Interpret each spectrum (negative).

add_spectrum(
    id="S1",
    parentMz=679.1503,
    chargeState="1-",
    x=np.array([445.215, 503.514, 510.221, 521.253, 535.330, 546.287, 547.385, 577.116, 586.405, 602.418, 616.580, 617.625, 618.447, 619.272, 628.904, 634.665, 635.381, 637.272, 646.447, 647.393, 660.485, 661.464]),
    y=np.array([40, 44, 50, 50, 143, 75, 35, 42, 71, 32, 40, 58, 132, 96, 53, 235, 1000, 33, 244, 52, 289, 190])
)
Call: Ion formula probably C30H31O18-. Much of the strong signal is not assigned to this ion. Retention 3184 s. CE 35.

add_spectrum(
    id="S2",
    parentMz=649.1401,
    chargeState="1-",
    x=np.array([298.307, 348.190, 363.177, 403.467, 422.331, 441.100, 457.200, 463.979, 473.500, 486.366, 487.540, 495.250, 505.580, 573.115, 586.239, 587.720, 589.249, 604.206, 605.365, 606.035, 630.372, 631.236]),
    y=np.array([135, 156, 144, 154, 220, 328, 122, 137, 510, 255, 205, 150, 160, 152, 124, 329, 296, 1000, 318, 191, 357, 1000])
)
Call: Ion formula probably C29H29O17-. Much of the strong signal is not assigned to this ion. Retention 3243 s. CE 35.

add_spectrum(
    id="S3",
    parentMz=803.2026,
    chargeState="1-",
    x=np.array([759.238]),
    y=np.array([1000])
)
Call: Ion formula probably C37H39O20-. A better scan would help confirm this. Much of the strong signal is not assigned to this ion. Retention 3218 s. CE 35.

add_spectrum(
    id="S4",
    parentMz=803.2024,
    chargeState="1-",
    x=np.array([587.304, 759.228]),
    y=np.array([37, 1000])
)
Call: Ion formula probably C37H39O20-. A better scan would help confirm this. Much of the strong signal is not assigned to this ion. Retention 3216 s. CE 35.

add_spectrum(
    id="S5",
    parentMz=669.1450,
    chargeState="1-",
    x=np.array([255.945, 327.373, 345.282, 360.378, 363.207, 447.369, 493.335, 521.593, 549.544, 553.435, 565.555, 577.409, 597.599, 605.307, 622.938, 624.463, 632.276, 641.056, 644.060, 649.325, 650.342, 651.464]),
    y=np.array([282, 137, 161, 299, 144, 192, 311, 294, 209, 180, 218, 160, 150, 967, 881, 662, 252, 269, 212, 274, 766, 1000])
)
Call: Ion formula probably C32H29O16-. Another ion of the same compound would help confirm this. Much of the strong signal is not assigned to this ion. Retention 3264 s. CE 35.

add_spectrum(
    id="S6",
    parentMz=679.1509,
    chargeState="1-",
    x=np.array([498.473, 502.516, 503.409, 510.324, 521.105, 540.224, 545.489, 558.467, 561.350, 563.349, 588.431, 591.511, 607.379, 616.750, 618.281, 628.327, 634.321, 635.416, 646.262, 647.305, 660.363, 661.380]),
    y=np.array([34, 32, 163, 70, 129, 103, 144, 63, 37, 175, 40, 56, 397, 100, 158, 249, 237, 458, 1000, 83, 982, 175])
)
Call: Ion formula probably C30H31O18-. Much of the strong signal is not assigned to this ion. Retention 3263 s. CE 35.

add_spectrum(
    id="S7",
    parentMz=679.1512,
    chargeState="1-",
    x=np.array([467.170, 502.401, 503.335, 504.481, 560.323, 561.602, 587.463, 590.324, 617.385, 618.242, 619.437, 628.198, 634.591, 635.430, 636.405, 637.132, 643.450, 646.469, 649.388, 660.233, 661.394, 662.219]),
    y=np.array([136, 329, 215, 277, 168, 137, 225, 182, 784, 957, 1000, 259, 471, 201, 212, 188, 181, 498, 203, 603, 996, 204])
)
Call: Ion formula probably C30H31O18-. Much of the strong signal is not assigned to this ion. Retention 3132 s. CE 35.

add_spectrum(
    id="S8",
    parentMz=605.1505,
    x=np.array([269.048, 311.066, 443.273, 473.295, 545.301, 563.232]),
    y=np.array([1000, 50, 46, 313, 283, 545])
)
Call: Ion formula probably C28H29O15-. A better scan would help confirm this. Much of the strong signal is not assigned to this ion. Retention 3183 s. CE 35.

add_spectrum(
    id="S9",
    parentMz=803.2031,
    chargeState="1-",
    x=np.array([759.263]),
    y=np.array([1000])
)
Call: Ion formula probably C37H39O20-. Much of the strong signal is not assigned to this ion. Retention 3220 s. CE 35.

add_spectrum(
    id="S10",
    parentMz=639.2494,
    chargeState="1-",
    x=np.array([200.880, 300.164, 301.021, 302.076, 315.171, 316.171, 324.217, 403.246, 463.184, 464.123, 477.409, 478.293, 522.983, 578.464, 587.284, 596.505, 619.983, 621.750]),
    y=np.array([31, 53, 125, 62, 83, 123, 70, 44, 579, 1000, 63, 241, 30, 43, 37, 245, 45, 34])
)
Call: Formula candidates: C38H37F2N2O3S- (score 0.37, explains 70%). Retention 3164 s. CE 35.

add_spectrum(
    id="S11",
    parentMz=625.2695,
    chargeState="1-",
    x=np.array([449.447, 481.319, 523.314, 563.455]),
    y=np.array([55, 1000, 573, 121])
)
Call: Formula candidates: C28H49O11S2- (score 0.11, explains 63%). Retention 3180 s. CE 35.

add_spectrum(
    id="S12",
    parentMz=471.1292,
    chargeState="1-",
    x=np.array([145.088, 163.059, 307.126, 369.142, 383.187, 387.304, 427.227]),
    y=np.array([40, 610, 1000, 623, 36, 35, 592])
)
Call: Formula candidates: C23H21F2N4O3S- (score 0.27, explains 65%). Retention 3249 s. CE 35.

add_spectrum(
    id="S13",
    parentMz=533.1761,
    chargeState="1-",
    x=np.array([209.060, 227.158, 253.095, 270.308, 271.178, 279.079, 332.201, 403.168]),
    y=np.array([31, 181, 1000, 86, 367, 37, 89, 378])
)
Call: Formula candidates: C17H33N4O13S- (score 0.35, explains 93%). Retention 3151 s. CE 35.

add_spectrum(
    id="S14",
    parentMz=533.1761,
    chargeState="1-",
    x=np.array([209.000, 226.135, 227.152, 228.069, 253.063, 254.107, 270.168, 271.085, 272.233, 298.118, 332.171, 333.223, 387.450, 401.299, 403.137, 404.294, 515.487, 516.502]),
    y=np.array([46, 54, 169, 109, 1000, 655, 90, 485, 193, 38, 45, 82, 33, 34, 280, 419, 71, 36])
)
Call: Formula candidates: C17H33N4O13S- (score 0.10, explains 74%). Retention 3160 s. CE 35.

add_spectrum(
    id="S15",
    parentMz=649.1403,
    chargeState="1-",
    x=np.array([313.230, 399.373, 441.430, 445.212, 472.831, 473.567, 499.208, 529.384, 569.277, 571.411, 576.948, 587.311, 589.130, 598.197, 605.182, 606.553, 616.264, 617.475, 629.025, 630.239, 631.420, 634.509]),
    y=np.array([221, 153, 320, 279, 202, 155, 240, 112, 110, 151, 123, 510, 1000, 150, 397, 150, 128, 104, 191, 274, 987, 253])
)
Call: Ion formula probably C29H29O17-. Much of the strong signal is not assigned to this ion. Retention 3241 s. CE 35.

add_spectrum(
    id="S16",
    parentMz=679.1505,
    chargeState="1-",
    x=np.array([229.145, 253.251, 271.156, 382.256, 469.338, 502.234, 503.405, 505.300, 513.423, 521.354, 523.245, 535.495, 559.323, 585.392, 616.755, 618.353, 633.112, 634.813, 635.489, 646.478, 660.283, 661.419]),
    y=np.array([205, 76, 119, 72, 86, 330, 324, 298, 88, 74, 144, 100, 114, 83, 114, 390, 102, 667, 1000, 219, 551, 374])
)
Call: Ion formula probably C30H31O18-. Much of the strong signal is not assigned to this ion. Retention 3205 s. CE 35.

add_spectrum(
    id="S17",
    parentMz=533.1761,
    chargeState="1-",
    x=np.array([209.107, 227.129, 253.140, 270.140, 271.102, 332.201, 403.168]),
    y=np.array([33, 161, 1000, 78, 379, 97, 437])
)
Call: Formula candidates: C17H33N4O13S- (score 0.36, explains 96%). Retention 3149 s. CE 35.

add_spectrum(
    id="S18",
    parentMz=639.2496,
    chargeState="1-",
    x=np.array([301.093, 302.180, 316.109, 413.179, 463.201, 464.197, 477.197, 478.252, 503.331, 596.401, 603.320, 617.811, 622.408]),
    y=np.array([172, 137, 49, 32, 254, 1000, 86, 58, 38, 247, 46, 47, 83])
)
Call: Formula candidates: C32H39N4O8S- (score 0.12, explains 59%). Retention 3167 s. CE 35.

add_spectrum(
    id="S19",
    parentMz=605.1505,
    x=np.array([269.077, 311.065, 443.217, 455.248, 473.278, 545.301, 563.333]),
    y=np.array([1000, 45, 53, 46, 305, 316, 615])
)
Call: Ion formula probably C28H29O15-. A better scan would help confirm this. Much of the strong signal is not assigned to this ion. Retention 3186 s. CE 35.

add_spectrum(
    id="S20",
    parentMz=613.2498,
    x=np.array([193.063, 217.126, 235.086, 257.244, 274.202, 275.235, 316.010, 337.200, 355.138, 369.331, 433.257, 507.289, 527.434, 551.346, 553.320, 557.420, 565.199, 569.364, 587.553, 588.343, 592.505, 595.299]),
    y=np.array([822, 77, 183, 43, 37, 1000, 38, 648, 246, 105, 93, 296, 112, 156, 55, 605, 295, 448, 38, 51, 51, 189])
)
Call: Formula candidates: C24H46N4O8PS2- (score 0.17, explains 55%). Retention 3209 s. CE 35.

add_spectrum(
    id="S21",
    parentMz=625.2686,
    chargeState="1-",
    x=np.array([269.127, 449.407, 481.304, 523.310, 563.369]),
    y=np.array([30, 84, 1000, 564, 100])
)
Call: Formula candidates: C38H39F2N2O2S- (score 0.25, explains 68%). Retention 3174 s. CE 35.

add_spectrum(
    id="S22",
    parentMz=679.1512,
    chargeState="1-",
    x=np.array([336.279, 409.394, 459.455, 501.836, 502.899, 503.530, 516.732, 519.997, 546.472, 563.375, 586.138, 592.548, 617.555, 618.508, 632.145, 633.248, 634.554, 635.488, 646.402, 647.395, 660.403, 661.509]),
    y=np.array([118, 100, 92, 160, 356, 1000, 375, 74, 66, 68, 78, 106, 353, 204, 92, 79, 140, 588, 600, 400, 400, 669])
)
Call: Ion formula probably C30H31O18-. Much of the strong signal is not assigned to this ion. Retention 3234 s. CE 35.

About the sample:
Listed for the study as a whole: Petroselinum crispum, blank sample
Acquired on: LTQ-FT (Thermo Fisher Scientific)
Run details: tissue: shoot; cultivar: Paramount; organism: Petroselinum crispum
Title: LC-MS analysis of parsley
